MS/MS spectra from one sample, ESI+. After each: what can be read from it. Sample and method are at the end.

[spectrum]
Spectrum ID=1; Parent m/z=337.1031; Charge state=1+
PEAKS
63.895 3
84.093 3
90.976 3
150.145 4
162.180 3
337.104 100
Tentative composition C18H18NaO5+. Another ion of the same compound would help confirm this. Observed at 6.6 min.

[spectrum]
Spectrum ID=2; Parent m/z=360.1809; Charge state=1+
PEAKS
105.034 33 "C7H5O+"
163.075 100 "C10H11O2+ (loss of C10H15NO3)"
164.078 4
242.229 3
341.362 3
344.360 3
Likely Di(propylene glycol) dibenzoate, CC(COCC(C)OC(=O)c1ccccc1)OC(=O)c1ccccc1 or a close isomer (C20H22O5, [M+NH4]+). Likely class: Benzene and substituted derivatives. Estimated probability 0.83. Observed at 7.4 min.
Chance of each structure for C20H22O5 [M+NH4]+: 0.31 Di(propylene glycol) dibenzoate, CC(COCC(C)OC(=O)c1ccccc1)OC(=O)c1ccccc1 | 0.14 2-(2-benzoyloxypropoxy)propyl benzoate, CC(COC(=O)c1ccccc1)OCC(C)OC(=O)c1ccccc1 | 0.06 2-(1-benzoyloxypropan-2-yloxy)propyl benzoate, CC(COC(=O)c1ccccc1)OC(C)COC(=O)c1ccccc1 | 0.04 3-(3-benzoyloxypropoxy)propyl benzoate, O=C(OCCCOCCCOC(=O)c1ccccc1)c1ccccc1 | 0.45 not listed

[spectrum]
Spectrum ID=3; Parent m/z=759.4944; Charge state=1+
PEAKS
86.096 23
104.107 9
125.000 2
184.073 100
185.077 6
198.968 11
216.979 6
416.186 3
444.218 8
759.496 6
Unknown. Observed at 7.5 min.

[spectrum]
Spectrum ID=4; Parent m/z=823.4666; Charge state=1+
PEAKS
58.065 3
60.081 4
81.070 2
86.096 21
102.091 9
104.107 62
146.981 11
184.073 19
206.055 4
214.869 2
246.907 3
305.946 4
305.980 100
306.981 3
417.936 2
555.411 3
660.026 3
No confident match or formula. Observed at 8.3 min.

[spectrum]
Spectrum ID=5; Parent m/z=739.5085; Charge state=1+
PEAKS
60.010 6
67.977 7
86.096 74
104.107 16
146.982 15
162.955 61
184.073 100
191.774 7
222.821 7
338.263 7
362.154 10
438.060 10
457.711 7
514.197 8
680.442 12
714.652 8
No confident match or formula. Observed at 8.3 min.

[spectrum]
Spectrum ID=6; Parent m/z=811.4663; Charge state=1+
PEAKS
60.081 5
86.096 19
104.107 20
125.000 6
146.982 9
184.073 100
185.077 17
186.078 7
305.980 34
Unassigned. Observed at 9.0 min.

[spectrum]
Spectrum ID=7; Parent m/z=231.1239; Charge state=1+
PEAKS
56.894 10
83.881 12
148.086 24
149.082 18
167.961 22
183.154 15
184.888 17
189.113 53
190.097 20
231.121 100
Mass differences fit C2H2O to 189.113. Observed at 9.4 min.

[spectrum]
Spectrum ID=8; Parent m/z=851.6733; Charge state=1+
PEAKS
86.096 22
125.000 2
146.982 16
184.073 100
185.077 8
Tentatively the lipid PC O-42:5 (C50H92NO7P, [M+H]+). The selected precursor is its M+1 isotope peak. Estimated probability 0.61. Observed at 9.7 min.

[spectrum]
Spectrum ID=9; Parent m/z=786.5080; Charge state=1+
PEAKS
60.081 3
86.097 13 "C5H12N+"
120.966 8
125.000 6
164.008 7 "C2H8NNaO4P+"
184.073 100
185.077 15
186.078 3
645.486 4
Tentative composition C43H74NNaO8P+. Likely class: Glycerophospholipids. Estimated probability 0.77. Observed at 9.7 min.

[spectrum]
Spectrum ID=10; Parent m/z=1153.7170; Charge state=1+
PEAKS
86.096 18 "C5H12N+"
104.107 3
121.028 2
146.982 12
167.034 2
184.073 19 "C9H12O4+•"
236.237 3
252.268 10 "C17H34N+"
264.268 100 "C18H34N+"
265.272 9
274.092 9 "C11H16NO7+"
282.279 11 "C18H36NO+"
502.495 3
520.508 18
542.488 7
559.516 2
666.482 3
725.559 2
Tentatively GM3 d18:1/16:0, CCCCCCCCCCCCCC=CC(O)C(COC1OC(CO)C(OC2OC(CO)C(O)C(OC3(C(=O)O)CC(O)C(NC(C)=O)C(C(O)C(O)CO)O3)C2O)C(O)C1O)NC(=O)CCCCCCCCCCCCCCC or a related isomer (C57H104N2O21, [M+H]+). Likely class: Sphingolipids. Estimated probability 0.62. Observed at 9.8 min.
Chance of each structure for C57H104N2O21 [M+H]+: 0.62 GM3 d18:1/16:0, CCCCCCCCCCCCCC=CC(O)C(COC1OC(CO)C(OC2OC(CO)C(O)C(OC3(C(=O)O)CC(O)C(NC(C)=O)C(C(O)C(O)CO)O3)C2O)C(O)C1O)NC(=O)CCCCCCCCCCCCCCC | 0.38 not listed

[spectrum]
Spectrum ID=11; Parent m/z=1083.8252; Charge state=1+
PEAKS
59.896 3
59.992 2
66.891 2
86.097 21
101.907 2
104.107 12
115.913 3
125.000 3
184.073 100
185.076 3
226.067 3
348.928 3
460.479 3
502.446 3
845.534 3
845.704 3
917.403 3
No confident match or formula. Observed at 10.0 min.

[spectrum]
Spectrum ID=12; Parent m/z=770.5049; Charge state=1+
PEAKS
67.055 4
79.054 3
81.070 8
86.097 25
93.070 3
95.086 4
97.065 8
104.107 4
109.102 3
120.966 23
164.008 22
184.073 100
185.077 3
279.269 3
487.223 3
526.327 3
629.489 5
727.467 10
No annotation. Observed at 10.2 min.

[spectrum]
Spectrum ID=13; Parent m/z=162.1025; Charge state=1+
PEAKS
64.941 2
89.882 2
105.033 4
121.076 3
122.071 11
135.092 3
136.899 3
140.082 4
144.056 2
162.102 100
The ion is C9H12N3+. This scan alone may not settle the call. Observed at 10.7 min.

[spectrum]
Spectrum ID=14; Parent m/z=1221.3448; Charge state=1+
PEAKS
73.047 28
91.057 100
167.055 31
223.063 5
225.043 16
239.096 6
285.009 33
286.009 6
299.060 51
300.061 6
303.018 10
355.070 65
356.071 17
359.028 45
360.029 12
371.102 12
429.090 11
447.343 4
Likely siloxane background ion. Estimated probability 0.95. Observed at 11.1 min.

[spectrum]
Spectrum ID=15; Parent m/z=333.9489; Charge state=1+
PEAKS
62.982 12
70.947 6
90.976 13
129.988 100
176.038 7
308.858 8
Likely inorganic or metal-containing ion. Estimated probability 0.80. Observed at 11.8 min.

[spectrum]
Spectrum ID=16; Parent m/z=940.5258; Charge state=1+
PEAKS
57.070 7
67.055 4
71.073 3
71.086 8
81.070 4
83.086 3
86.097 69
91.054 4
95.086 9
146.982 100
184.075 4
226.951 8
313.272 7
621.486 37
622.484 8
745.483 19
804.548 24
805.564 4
Unassigned. Observed at 12.7 min.

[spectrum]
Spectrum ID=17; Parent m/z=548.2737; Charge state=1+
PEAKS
67.055 10 "C5H7+"
79.054 9 "C6H7+"
91.054 6 "C7H7+"
93.070 11 "C7H9+"
95.085 10 "C7H11+"
97.118 6
105.070 6 "C8H9+"
120.966 100
164.008 67 "C2H8NNaO4P+"
353.800 6
355.711 6
385.274 25 "C25H37O3+ (loss of C2H7NNaO4P)"
407.256 41
408.260 7
432.715 6
505.234 60 "C25H39NaO7P+ (loss of C2H5N)"
506.240 5
548.272 19 "C27H44NNaO7P+ precursor"
The ion is C27H44NNaO7P+. Likely class: Glycerophospholipids. Estimated probability 0.99. Observed at 12.8 min.

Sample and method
Instrument: Q Exactive
Sample: method: Kinetex 1.3 um C18; run type: blank
Data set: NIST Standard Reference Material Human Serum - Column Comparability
Keywords: GNPS, NIST, Serum, Chromatography
